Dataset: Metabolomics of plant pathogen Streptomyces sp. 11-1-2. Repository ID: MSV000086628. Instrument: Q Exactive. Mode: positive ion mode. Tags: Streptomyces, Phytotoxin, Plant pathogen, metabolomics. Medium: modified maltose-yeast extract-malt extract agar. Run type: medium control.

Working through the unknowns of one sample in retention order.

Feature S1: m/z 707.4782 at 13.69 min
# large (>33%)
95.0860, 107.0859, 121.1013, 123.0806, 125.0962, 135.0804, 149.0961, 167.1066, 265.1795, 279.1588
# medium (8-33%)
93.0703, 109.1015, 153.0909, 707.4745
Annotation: Fragments with one fitting formula: 149.0961 C10H13O+, 135.0804 C9H11O+, 125.0962 C8H13O+, 123.0806 C8H11O+, 121.1013 C9H13+, 109.1015 C8H13+, 107.0859 C8H11+, 95.0860 C7H11+, 93.0703 C7H9+. Ranked ion formulas (unconfirmed): C46H63N2O4+, score 0.33.

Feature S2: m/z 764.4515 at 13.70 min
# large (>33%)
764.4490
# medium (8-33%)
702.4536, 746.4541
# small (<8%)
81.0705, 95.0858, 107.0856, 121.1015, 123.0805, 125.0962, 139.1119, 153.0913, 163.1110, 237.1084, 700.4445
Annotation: Fragments with one fitting formula: 153.0913 C9H13O2+, 139.1119 C9H15O+, 125.0962 C8H13O+, 123.0805 C8H11O+, 121.1015 C9H13+, 107.0856 C8H11+, 95.0858 C7H11+.

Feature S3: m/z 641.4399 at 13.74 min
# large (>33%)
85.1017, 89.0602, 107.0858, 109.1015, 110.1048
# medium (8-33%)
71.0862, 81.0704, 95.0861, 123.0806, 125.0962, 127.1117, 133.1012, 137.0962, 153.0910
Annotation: Tentative composition C39H61O7+. Another ion of the same compound would help confirm this. Estimated probability 0.65.
Peak formulas, by exact mass: 153.0910 = C9H13O2+ | 137.0962 = C9H13O+ | 133.1012 = C10H13+ | 127.1117 = C8H15O+ | 125.0962 = C8H13O+ | 123.0806 = C8H11O+ | 109.1015 = C8H13+ | 107.0858 = C8H11+ | 95.0861 = C7H11+ | 85.1017 = C6H13+ | 81.0704 = C6H9+ | 71.0862 = C5H11+

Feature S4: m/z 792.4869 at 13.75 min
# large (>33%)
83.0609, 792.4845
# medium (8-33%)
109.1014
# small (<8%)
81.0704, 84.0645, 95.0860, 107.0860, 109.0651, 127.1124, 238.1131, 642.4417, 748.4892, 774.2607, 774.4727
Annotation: Tentative composition C41H71NNaO12+. Another ion of the same compound would help confirm this.

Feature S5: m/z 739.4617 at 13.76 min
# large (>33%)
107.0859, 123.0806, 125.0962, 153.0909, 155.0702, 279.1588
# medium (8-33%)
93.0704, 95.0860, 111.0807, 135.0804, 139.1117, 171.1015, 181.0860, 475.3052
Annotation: Ion C40H67O12+, likely [M+H]+ of C40H66O12; structure open. Estimated probability 0.77.
Peak formulas, by exact mass: 475.3052 = C28H43O6+ | 279.1588 = C16H23O4+ | 181.0860 = C10H13O3+ | 171.1015 = C9H15O3+ | 155.0702 = C8H11O3+ | 153.0909 = C9H13O2+ | 139.1117 = C9H15O+ | 135.0804 = C9H11O+ | 125.0962 = C8H13O+ | 123.0806 = C8H11O+ | 111.0807 = C7H11O+ | 107.0859 = C8H11+ | 95.0860 = C7H11+ | 93.0704 = C7H9+

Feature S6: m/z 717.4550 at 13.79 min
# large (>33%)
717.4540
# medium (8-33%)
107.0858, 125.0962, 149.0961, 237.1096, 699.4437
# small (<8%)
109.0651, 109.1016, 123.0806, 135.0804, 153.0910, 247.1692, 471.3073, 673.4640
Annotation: Ion C39H66NaO10+, likely [M+Na]+ of C39H66O10; structure open. Another ion of the same compound would help confirm this. Estimated probability 0.88.
Peak formulas, by exact mass: 717.4540 = C39H66NaO10+ precursor | 699.4437 = C39H64NaO9+ | 673.4640 = C38H66NaO8+ | 471.3073 = C27H44NaO5+ | 247.1692 = C16H23O2+ | 237.1096 = C11H18NaO4+ | 153.0910 = C9H13O2+ | 149.0961 = C10H13O+ | 135.0804 = C9H11O+ | 125.0962 = C8H13O+ | 123.0806 = C8H11O+ | 109.1016 = C8H13+ | 109.0651 = C7H9O+ | 107.0858 = C8H11+

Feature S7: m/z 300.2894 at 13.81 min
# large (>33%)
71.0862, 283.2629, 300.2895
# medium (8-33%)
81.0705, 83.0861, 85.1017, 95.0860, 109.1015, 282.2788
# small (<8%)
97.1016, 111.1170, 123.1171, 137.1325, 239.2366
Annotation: Likely Palmitoylethanolamide, CCCCCCCCCCCCCCCC(=O)NCCO or a close isomer (C18H37NO2, [M+H]+). Likely class: Organonitrogen compounds. Estimated probability 0.76.
Peak formulas, by exact mass: 300.2895 = C18H38NO2+ precursor | 283.2629 = C18H35O2+ | 282.2788 = C18H36NO+ | 239.2366 = C16H31O+ | 123.1171 = C9H15+ | 109.1015 = C8H13+ | 97.1016 = C7H13+ | 95.0860 = C7H11+ | 85.1017 = C6H13+ | 83.0861 = C6H11+ | 81.0705 = C6H9+ | 71.0862 = C5H11+
Candidates for C18H37NO2 [M+H]+, with the chance of each: Palmitoylethanolamide, CCCCCCCCCCCCCCCC(=O)NCCO 76% | 2-aminoethyl hexadecanoate, CCCCCCCCCCCCCCCC(=O)OCCN 4% | something else 20%

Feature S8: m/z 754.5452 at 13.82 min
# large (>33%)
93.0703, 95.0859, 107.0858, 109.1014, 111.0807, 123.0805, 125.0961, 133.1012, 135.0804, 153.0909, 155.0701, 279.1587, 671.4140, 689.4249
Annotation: Ion C42H76NO10+, likely [M+NH4]+ of C42H72O10; structure open. Estimated probability 0.76.
Peak formulas, by exact mass: 279.1587 = C16H23O4+ | 155.0701 = C8H11O3+ | 153.0909 = C9H13O2+ | 135.0804 = C9H11O+ | 133.1012 = C10H13+ | 125.0961 = C8H13O+ | 123.0805 = C8H11O+ | 111.0807 = C7H11O+ | 109.1014 = C8H13+ | 107.0858 = C8H11+ | 95.0859 = C7H11+ | 93.0703 = C7H9+

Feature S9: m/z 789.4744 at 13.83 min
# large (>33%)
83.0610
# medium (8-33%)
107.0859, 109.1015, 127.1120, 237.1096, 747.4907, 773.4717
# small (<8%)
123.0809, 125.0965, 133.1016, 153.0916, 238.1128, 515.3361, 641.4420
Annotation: Fragments with one fitting formula: 153.0916 C9H13O2+, 133.1016 C10H13+, 127.1120 C8H15O+, 123.0809 C8H11O+, 109.1015 C8H13+, 107.0859 C8H11+, 83.0610 C4H7N2+.

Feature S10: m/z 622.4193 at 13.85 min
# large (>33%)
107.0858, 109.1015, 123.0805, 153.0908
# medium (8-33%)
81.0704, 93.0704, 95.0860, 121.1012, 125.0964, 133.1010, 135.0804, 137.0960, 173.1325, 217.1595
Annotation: Fragments with one fitting formula: 173.1325 C13H17+, 137.0960 C9H13O+, 135.0804 C9H11O+, 133.1010 C10H13+, 125.0964 C8H13O+, 123.0805 C8H11O+, 121.1012 C9H13+, 109.1015 C8H13+, 107.0858 C8H11+, 95.0860 C7H11+, 93.0704 C7H9+, 81.0704 C6H9+.

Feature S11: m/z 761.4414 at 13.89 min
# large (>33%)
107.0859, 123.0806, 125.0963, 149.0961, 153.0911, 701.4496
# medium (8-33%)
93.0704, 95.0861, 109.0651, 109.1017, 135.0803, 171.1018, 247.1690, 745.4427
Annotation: Fragments with one fitting formula: 171.1018 C9H15O3+, 149.0961 C10H13O+, 135.0803 C9H11O+, 125.0963 C8H13O+, 123.0806 C8H11O+, 109.1017 C8H13+, 109.0651 C7H9O+, 107.0859 C8H11+, 95.0861 C7H11+, 93.0704 C7H9+.

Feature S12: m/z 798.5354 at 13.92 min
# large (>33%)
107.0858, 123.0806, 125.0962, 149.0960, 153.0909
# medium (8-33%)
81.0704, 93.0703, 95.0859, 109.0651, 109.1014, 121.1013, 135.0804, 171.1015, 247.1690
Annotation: [M+NH4]+ of C43H72O12; a weak lead is COC(=O)C(C)C1OC(CC2CC(OC)C(C)C3(O2)OC(C)(C2CCC(C)(C4OC(C5OC(O)(COC(C)=O)C(C)CC5C)CC4C)O2)CC3C)CCC1C or something close to it. Estimated probability 0.51.
Peak formulas, by exact mass: 247.1690 = C16H23O2+ | 171.1015 = C9H15O3+ | 153.0909 = C9H13O2+ | 149.0960 = C10H13O+ | 135.0804 = C9H11O+ | 125.0962 = C8H13O+ | 123.0806 = C8H11O+ | 121.1013 = C9H13+ | 109.1014 = C8H13+ | 109.0651 = C7H9O+ | 107.0858 = C8H11+ | 95.0859 = C7H11+ | 93.0703 = C7H9+ | 81.0704 = C6H9+
Candidates for C43H72O12 [M+NH4]+, with the chance of each: COC(=O)C(C)C1OC(CC2CC(OC)C(C)C3(O2)OC(C)(C2CCC(C)(C4OC(C5OC(O)(COC(C)=O)C(C)CC5C)CC4C)O2)CC3C)CCC1C 19% | COC1CC(CC2CCC(C)C(C(C)C(=O)O)O2)OC2(OC(C)(C3CCC(C)(C4OC(C5OC(COC(C)=O)(OC)C(C)CC5C)CC4C)O3)CC2C)C1C (in silico) 3% | something else 78%

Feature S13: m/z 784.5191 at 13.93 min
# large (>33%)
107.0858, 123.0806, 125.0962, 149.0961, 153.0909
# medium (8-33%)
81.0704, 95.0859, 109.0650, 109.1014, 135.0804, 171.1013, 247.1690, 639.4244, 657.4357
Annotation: [M+NH4]+ of C42H70O12; a weak lead is COC1CC(CC2CCC(C)C(C(C)C(=O)O)O2)OC2(OC(C)(C3CCC(C)(C4OC(C5OC(O)(COC(C)=O)C(C)CC5C)CC4C)O3)CC2C)C1C or something close to it. Estimated probability 0.52.
Peak formulas, by exact mass: 657.4357 = C39H61O8+ | 639.4244 = C39H59O7+ | 247.1690 = C16H23O2+ | 171.1013 = C9H15O3+ | 153.0909 = C9H13O2+ | 149.0961 = C10H13O+ | 135.0804 = C9H11O+ | 125.0962 = C8H13O+ | 123.0806 = C8H11O+ | 109.1014 = C8H13+ | 109.0650 = C7H9O+ | 107.0858 = C8H11+ | 95.0859 = C7H11+ | 81.0704 = C6H9+
Candidates for C42H70O12 [M+NH4]+, with the chance of each: COC1CC(CC2CCC(C)C(C(C)C(=O)O)O2)OC2(OC(C)(C3CCC(C)(C4OC(C5OC(O)(COC(C)=O)C(C)CC5C)CC4C)O3)CC2C)C1C 34% | something else 66%

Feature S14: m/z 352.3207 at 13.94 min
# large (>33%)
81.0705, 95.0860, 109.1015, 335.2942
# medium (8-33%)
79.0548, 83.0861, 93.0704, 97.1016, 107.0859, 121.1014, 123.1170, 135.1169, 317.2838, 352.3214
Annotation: Tentatively the lipid FA 22:3 (C22H38O2, [M+NH4]+). Estimated probability 0.55.
Peak formulas, by exact mass: 352.3214 = C22H42NO2+ precursor | 335.2942 = C22H39O2+ | 317.2838 = C22H37O+ | 135.1169 = C10H15+ | 123.1170 = C9H15+ | 121.1014 = C9H13+ | 109.1015 = C8H13+ | 107.0859 = C8H11+ | 97.1016 = C7H13+ | 95.0860 = C7H11+ | 93.0704 = C7H9+ | 83.0861 = C6H11+ | 81.0705 = C6H9+ | 79.0548 = C6H7+

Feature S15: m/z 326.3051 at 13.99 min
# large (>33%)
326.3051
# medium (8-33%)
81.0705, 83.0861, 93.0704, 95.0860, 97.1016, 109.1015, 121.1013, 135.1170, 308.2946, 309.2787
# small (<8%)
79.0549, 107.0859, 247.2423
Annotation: Tentatively the lipid NAE 18:1 (C20H39NO2, [M+H]+). Estimated probability 0.52.
Peak formulas, by exact mass: 326.3051 = C20H40NO2+ precursor | 309.2787 = C20H37O2+ | 308.2946 = C20H38NO+ | 247.2423 = C18H31+ | 135.1170 = C10H15+ | 121.1013 = C9H13+ | 109.1015 = C8H13+ | 107.0859 = C8H11+ | 97.1016 = C7H13+ | 95.0860 = C7H11+ | 93.0704 = C7H9+ | 83.0861 = C6H11+ | 81.0705 = C6H9+ | 79.0549 = C6H7+

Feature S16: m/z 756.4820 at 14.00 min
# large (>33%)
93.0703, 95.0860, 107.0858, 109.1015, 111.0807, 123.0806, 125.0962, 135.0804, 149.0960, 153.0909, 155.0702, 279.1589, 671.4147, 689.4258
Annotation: Fragments with one fitting formula: 155.0702 C8H11O3+, 149.0960 C10H13O+, 135.0804 C9H11O+, 125.0962 C8H13O+, 123.0806 C8H11O+, 111.0807 C7H11O+, 109.1015 C8H13+, 107.0858 C8H11+, 95.0860 C7H11+, 93.0703 C7H9+. Ranked ion formulas (unconfirmed): C40H71NO10P+, score 0.33.

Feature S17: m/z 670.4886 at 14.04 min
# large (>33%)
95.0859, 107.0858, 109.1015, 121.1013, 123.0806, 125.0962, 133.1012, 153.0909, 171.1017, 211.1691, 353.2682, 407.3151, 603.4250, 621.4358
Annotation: Tentative composition C37H68NO9+. Estimated probability 0.82.
Peak formulas, by exact mass: 621.4358 = C36H61O8+ | 603.4250 = C36H59O7+ | 407.3151 = C25H43O4+ | 353.2682 = C21H37O4+ | 211.1691 = C13H23O2+ | 171.1017 = C9H15O3+ | 153.0909 = C9H13O2+ | 133.1012 = C10H13+ | 125.0962 = C8H13O+ | 123.0806 = C8H11O+ | 121.1013 = C9H13+ | 109.1015 = C8H13+ | 107.0858 = C8H11+ | 95.0859 = C7H11+

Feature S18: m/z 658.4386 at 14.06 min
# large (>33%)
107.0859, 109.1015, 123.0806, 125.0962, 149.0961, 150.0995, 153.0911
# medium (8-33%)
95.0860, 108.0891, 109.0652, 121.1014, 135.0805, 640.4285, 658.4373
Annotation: Tentative composition C39H61O8+. What was isolated is the M+1 isotope of that ion. Estimated probability 0.74.

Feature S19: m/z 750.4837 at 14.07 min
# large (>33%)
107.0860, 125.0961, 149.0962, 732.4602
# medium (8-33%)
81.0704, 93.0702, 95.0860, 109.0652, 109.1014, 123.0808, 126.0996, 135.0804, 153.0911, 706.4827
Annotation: Fragments with one fitting formula: 149.0962 C10H13O+, 135.0804 C9H11O+, 125.0961 C8H13O+, 123.0808 C8H11O+, 109.1014 C8H13+, 109.0652 C7H9O+, 107.0860 C8H11+, 95.0860 C7H11+, 93.0702 C7H9+, 81.0704 C6H9+. Ranked ion formulas (unconfirmed): C47H64N3O5+, score 0.09.

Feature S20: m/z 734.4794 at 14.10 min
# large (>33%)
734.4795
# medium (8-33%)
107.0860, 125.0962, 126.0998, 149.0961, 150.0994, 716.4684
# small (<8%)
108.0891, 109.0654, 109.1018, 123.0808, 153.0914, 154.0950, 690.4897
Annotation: Mass differences fit CO2 to 690.4897. Fragments with one fitting formula: 153.0914 C9H13O2+, 149.0961 C10H13O+, 125.0962 C8H13O+, 123.0808 C8H11O+, 109.1018 C8H13+, 109.0654 C7H9O+, 107.0860 C8H11+. Ranked ion formulas (unconfirmed): C48H64NO5+, score 0.44.

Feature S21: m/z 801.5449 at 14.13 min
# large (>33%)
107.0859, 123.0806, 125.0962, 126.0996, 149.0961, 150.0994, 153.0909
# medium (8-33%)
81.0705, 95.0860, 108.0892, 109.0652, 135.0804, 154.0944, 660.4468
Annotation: Fragments with one fitting formula: 149.0961 C10H13O+, 135.0804 C9H11O+, 125.0962 C8H13O+, 123.0806 C8H11O+, 109.0652 C7H9O+, 107.0859 C8H11+, 95.0860 C7H11+, 81.0705 C6H9+.

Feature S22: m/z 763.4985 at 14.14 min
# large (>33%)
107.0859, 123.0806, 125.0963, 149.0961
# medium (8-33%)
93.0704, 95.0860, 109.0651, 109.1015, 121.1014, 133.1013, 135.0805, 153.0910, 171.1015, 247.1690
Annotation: Tentative composition C43H71O11+. Estimated probability 0.54.
Peak formulas, by exact mass: 247.1690 = C16H23O2+ | 171.1015 = C9H15O3+ | 153.0910 = C9H13O2+ | 149.0961 = C10H13O+ | 135.0805 = C9H11O+ | 133.1013 = C10H13+ | 125.0963 = C8H13O+ | 123.0806 = C8H11O+ | 121.1014 = C9H13+ | 109.1015 = C8H13+ | 109.0651 = C7H9O+ | 107.0859 = C8H11+ | 95.0860 = C7H11+ | 93.0704 = C7H9+

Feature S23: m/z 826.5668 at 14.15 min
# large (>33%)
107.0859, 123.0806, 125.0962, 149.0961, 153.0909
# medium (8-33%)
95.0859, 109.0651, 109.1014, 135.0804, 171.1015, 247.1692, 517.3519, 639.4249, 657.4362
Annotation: Ion C45H80NO12+, likely [M+NH4]+ of C45H76O12; structure open. Estimated probability 0.84.
Peak formulas, by exact mass: 517.3519 = C31H49O6+ | 247.1692 = C16H23O2+ | 171.1015 = C9H15O3+ | 153.0909 = C9H13O2+ | 149.0961 = C10H13O+ | 135.0804 = C9H11O+ | 125.0962 = C8H13O+ | 123.0806 = C8H11O+ | 109.1014 = C8H13+ | 109.0651 = C7H9O+ | 107.0859 = C8H11+ | 95.0859 = C7H11+
Candidates for C45H76O12 [M+NH4]+, with the chance of each: COC1CC(CC2CCC(C)C(C(C)C(=O)O)O2)OC2(OC(C)(C3CCC(C)(C4OC(C5OC(COC(=O)C(C)C)(OC)C(C)CC5C)CC4C)O3)CC2C)C1C 9% | COC(=O)C(C)C1OC(CC2CC(OC)C(C)C3(O2)OC(C)(C2CCC(C)(C4OC(C5OC(O)(COC(=O)C(C)C)C(C)CC5C)CC4C)O2)CC3C)CCC1C (in silico) 3% | something else 88%

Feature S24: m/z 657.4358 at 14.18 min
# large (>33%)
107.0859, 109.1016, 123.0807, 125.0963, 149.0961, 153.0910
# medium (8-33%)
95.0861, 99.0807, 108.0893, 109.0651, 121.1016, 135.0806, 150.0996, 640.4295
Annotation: [M+H]+ of C39H60O8; a weak lead is C=CC=CCCC1OC2CCC3(C)OC4C(O)CC5(C)OC(CCC=C(C)C(C)=CC=O)C(C)CC5OC4CC3OC2CCC1(C)O or something close to it. Estimated probability 0.51.
Peak formulas, by exact mass: 153.0910 = C9H13O2+ | 149.0961 = C10H13O+ | 135.0806 = C9H11O+ | 125.0963 = C8H13O+ | 123.0807 = C8H11O+ | 121.1016 = C9H13+ | 109.1016 = C8H13+ | 109.0651 = C7H9O+ | 107.0859 = C8H11+ | 99.0807 = C6H11O+ | 95.0861 = C7H11+
Candidates for C39H60O8 [M+H]+, with the chance of each: C=CC=CCCC1OC2CCC3(C)OC4C(O)CC5(C)OC(CCC=C(C)C(C)=CC=O)C(C)CC5OC4CC3OC2CCC1(C)O 21% | C=CC=CCCC1CC(C)(O)CC2OC3CC4OC5CC(C)C(CCC=C(C)C(C)=CC=O)OC5(C)CC(O)C4OC3(C)CCC2O1 10% | something else 69%

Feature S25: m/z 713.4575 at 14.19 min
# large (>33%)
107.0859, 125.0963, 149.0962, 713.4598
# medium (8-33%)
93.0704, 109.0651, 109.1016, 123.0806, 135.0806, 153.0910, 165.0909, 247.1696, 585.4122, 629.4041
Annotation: Fragments with one fitting formula: 149.0962 C10H13O+, 135.0806 C9H11O+, 125.0963 C8H13O+, 123.0806 C8H11O+, 109.1016 C8H13+, 109.0651 C7H9O+, 107.0859 C8H11+, 93.0704 C7H9+. Ranked ion formulas (unconfirmed): C37H65N2O11+, score 0.37.

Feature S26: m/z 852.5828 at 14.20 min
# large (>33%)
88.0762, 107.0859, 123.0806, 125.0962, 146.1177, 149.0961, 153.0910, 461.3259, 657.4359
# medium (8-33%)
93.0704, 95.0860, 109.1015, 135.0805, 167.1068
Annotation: Tentative composition C47H82NO12+. Estimated probability 0.83.
Peak formulas, by exact mass: 461.3259 = C28H45O5+ | 167.1068 = C10H15O2+ | 153.0910 = C9H13O2+ | 149.0961 = C10H13O+ | 135.0805 = C9H11O+ | 125.0962 = C8H13O+ | 123.0806 = C8H11O+ | 109.1015 = C8H13+ | 107.0859 = C8H11+ | 95.0860 = C7H11+ | 93.0704 = C7H9+

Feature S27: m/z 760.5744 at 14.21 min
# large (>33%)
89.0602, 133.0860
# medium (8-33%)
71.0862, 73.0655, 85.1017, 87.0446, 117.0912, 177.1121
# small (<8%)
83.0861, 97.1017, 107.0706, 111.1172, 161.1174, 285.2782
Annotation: [M+NH4]+ of C38H78O13; a weak lead is CCCCCCCCCCCCCCOCCOCCOCCOCCOCCOCCOCCOCCOCCOCCOCCOCCO or something close to it. Estimated probability 0.52.
Peak formulas, by exact mass: 285.2782 = C18H37O2+ | 177.1121 = C8H17O4+ | 133.0860 = C6H13O3+ | 117.0912 = C6H13O2+ | 107.0706 = C4H11O3+ | 97.1017 = C7H13+ | 89.0602 = C4H9O2+ | 87.0446 = C4H7O2+ | 85.1017 = C6H13+ | 83.0861 = C6H11+ | 73.0655 = C4H9O+ | 71.0862 = C5H11+
Candidates for C38H78O13 [M+NH4]+, with the chance of each: CCCCCCCCCCCCCCOCCOCCOCCOCCOCCOCCOCCOCCOCCOCCOCCOCCO 52% | something else 48%

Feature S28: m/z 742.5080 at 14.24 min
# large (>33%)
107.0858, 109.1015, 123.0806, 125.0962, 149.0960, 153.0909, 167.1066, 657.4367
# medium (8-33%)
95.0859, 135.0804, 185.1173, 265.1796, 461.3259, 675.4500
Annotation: [M+NH4]+ of C40H68O11; best candidate, uncertain: Nigericin, COC1CC(CC2CCC(C)C(C(C)C(=O)O)O2)OC2(OC(C)(C3CCC(C)(C4OC(C5OC(O)(CO)C(C)CC5C)CC4C)O3)CC2C)C1C. Estimated probability 0.53.
Peak formulas, by exact mass: 657.4367 = C39H61O8+ | 461.3259 = C28H45O5+ | 265.1796 = C16H25O3+ | 185.1173 = C10H17O3+ | 167.1066 = C10H15O2+ | 153.0909 = C9H13O2+ | 149.0960 = C10H13O+ | 135.0804 = C9H11O+ | 125.0962 = C8H13O+ | 123.0806 = C8H11O+ | 109.1015 = C8H13+ | 107.0858 = C8H11+ | 95.0859 = C7H11+
Candidates for C40H68O11 [M+NH4]+, with the chance of each: Nigericin, COC1CC(CC2CCC(C)C(C(C)C(=O)O)O2)OC2(OC(C)(C3CCC(C)(C4OC(C5OC(O)(CO)C(C)CC5C)CC4C)O3)CC2C)C1C 53% | Abierixin, COC1CC(CC(O)CCC(C)C=C(C)C(=O)O)OC2(OC(C)(C3CCC(C)(C4OC(C5OC(O)(CO)C(C)CC5C)CC4C)O3)CC2C)C1C 12% | CC1CC(C)C(O)(CO)OC1C1CC(C)C(C2(C)CCC(C3(C)CC(C)C4(OC(CC5CCC(C)C(C(C)C(=O)O)O5)CC(CO)C4C)O3)O2)O1 4% | something else 31%

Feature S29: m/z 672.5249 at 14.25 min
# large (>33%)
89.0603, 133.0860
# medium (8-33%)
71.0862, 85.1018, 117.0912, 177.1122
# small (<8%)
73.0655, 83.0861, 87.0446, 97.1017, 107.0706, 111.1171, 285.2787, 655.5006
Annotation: [M+NH4]+ of C34H70O11; a weak lead is CCCCCCCCCCCCCCOCCOCCOCCOCCOCCOCCOCCOCCOCCOCCO or something close to it. Likely class: Organooxygen compounds. Estimated probability 0.58.
Peak formulas, by exact mass: 285.2787 = C18H37O2+ | 177.1122 = C8H17O4+ | 133.0860 = C6H13O3+ | 117.0912 = C6H13O2+ | 97.1017 = C7H13+ | 89.0603 = C4H9O2+ | 87.0446 = C4H7O2+ | 85.1018 = C6H13+ | 83.0861 = C6H11+ | 73.0655 = C4H9O+ | 71.0862 = C5H11+
Candidates for C34H70O11 [M+NH4]+, with the chance of each: CCCCCCCCCCCCCCOCCOCCOCCOCCOCCOCCOCCOCCOCCOCCO 58% | something else 42%
